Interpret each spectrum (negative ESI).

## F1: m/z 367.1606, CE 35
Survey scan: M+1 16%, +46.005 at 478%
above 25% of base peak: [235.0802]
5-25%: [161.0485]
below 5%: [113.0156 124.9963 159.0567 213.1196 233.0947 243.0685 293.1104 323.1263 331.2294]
Ion formula C15H27O10-; adduct and structure open. This scan alone may not settle the call. Eluted at 2039 s.

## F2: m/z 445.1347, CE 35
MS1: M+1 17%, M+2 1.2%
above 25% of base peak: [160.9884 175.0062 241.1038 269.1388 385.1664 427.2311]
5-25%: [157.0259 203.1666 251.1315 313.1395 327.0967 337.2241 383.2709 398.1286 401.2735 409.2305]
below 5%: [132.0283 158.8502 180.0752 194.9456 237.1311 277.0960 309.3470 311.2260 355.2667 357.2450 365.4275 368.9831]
Tentative composition C19H25O12-. This scan alone may not settle the call. Some main peaks are unassigned, so the spectrum may be mixed. Eluted at 2022 s.

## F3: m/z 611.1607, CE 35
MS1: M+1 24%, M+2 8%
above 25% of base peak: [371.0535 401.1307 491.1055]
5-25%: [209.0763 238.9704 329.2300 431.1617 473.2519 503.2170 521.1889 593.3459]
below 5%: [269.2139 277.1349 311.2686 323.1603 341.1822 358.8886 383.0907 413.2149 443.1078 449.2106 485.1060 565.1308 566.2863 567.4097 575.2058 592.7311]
Tentative composition C27H31O16-. This scan alone may not settle the call. Eluted at 2020 s.

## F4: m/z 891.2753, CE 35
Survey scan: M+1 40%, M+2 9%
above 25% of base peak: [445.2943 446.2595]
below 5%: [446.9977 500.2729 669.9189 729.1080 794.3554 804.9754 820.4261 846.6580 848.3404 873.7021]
Tentative composition C38H51O24-. This scan alone may not settle the call. Eluted at 2033 s.
Fragment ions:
  445.2943: C27H41O5-

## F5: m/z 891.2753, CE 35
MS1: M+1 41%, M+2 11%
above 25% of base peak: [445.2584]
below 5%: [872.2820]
Tentative composition C38H51O24-. This scan alone may not settle the call. Eluted at 2031 s.
Fragment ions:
  445.2584: C26H37O6-

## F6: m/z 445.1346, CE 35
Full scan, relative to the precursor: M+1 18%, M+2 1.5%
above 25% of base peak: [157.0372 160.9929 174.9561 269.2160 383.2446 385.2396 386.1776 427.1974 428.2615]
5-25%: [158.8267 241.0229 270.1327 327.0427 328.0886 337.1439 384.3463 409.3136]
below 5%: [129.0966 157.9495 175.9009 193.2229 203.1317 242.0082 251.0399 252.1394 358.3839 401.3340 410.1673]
Tentative composition C19H25O12-. This scan alone may not settle the call. Some main peaks are unassigned, so the spectrum may be mixed. Eluted at 2025 s.

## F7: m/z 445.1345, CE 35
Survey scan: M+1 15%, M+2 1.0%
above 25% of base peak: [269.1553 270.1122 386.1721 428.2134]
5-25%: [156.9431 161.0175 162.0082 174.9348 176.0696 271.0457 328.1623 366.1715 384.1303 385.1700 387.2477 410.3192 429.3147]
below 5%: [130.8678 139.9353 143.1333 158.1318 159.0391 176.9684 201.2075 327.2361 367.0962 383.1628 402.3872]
Ion formula C19H25O12-; adduct and structure open. This scan alone may not settle the call. Some main peaks are unassigned, so the spectrum may be mixed. Eluted at 2037 s.

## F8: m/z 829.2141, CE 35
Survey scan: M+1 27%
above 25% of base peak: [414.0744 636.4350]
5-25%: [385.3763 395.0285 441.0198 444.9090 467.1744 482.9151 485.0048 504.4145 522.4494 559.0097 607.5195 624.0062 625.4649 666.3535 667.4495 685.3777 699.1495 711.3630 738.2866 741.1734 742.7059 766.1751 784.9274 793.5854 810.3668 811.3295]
Tentative composition C34H41N2O22-. Another ion of the same compound would help confirm this. Eluted at 2025 s.

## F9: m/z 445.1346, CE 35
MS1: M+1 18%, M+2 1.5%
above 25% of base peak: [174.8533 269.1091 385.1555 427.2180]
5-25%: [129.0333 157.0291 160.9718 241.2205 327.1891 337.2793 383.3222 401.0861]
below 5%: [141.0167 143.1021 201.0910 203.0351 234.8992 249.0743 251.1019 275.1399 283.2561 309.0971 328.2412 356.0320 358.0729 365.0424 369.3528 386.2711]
Tentative composition C19H25O12-. Some main peaks are unassigned, so the spectrum may be mixed. Eluted at 2024 s.

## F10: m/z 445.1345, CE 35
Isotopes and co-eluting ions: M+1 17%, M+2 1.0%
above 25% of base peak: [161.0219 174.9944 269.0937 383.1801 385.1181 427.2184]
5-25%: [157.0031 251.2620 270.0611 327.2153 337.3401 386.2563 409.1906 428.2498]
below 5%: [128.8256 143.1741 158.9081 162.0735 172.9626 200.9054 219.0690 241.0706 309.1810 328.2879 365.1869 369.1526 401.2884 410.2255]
Tentative composition C19H25O12-. Some main peaks are unassigned, so the spectrum may be mixed. Eluted at 2026 s.

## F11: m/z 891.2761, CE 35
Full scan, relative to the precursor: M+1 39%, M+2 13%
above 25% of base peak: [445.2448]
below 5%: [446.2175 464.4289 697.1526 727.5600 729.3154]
Tentative composition C38H51O24-. This scan alone may not settle the call. Eluted at 2029 s.
Fragment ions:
  445.2448: C22H37O9-

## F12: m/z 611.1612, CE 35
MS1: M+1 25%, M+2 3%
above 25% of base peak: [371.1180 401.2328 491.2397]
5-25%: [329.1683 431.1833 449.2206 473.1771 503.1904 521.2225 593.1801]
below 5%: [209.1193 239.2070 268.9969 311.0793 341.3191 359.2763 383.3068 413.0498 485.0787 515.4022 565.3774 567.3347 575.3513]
Tentative composition C27H31O16-. This scan alone may not settle the call. Some main peaks are unassigned, so the spectrum may be mixed. Eluted at 2019 s.

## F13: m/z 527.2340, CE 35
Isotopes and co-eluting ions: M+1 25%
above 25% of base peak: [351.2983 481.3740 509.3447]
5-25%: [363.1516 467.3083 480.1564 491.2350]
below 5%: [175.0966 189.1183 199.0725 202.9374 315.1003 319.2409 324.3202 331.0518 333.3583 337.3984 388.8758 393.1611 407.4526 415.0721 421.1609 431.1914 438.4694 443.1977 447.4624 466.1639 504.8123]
Tentative composition C22H39O14-. This scan alone may not settle the call. Some main peaks are unassigned, so the spectrum may be mixed. Eluted at 2023 s.

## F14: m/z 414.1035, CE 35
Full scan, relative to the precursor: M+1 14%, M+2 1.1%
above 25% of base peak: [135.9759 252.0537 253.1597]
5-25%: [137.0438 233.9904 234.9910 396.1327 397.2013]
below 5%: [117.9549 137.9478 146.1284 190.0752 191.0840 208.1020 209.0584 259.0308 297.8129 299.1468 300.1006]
Ion formula C17H20NO11-; adduct and structure open. This scan alone may not settle the call. Some main peaks are unassigned, so the spectrum may be mixed. Eluted at 2022 s.

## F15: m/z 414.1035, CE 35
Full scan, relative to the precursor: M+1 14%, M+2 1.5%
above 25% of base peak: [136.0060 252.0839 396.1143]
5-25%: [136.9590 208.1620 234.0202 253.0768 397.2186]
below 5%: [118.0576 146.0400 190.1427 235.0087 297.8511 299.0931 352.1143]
Ion formula C17H20NO11-; adduct and structure open. This scan alone may not settle the call. Eluted at 2020 s.

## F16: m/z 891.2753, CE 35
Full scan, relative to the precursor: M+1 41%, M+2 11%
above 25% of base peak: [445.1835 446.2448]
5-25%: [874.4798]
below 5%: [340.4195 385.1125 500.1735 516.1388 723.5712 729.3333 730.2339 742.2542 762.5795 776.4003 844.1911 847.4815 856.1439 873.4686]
Tentative composition C38H51O24-. This scan alone may not settle the call. Eluted at 2031 s.

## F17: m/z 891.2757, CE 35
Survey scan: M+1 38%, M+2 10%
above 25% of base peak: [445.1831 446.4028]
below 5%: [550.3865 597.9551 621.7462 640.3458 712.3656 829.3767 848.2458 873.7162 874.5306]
Tentative composition C38H51O24-. This scan alone may not settle the call. Eluted at 2036 s.

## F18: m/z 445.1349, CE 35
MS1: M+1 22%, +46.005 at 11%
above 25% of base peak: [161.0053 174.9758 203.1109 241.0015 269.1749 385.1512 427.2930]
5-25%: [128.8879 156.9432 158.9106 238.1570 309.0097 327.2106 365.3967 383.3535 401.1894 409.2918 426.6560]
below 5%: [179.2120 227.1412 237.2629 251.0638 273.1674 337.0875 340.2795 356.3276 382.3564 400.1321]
Tentative composition C19H25O12-. This scan alone may not settle the call. Some main peaks are unassigned, so the spectrum may be mixed. Eluted at 2021 s.

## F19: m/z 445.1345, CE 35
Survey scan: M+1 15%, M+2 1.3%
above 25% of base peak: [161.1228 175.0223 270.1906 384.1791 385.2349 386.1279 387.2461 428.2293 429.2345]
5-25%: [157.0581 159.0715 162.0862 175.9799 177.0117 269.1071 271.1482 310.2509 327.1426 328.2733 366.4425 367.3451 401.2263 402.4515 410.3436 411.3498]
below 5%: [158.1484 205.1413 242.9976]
Ion formula C19H25O12-; adduct and structure open. This scan alone may not settle the call. Some main peaks are unassigned, so the spectrum may be mixed. Eluted at 2035 s.

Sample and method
Listed for the study as a whole: Petroselinum crispum, blank sample
Instrument: LTQ-FT (Thermo Fisher Scientific)
Sample metadata: treatment: cultivation shelf grown, 34S labeled; tissue: root; organism: Petroselinum crispum; cultivar: Paramount
Dataset: LC-MS analysis of parsley
Accession: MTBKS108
